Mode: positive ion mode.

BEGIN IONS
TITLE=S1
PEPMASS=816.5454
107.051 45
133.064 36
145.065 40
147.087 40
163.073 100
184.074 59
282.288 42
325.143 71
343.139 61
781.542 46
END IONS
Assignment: No formula scored well. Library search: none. tR 9.0 min.

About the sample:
Source given for the study: unidentified soil organisms
Mass spectrometer: TripleTOF 5600
Run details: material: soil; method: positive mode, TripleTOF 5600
Study: Nitrogen deposition soil samples
MassIVE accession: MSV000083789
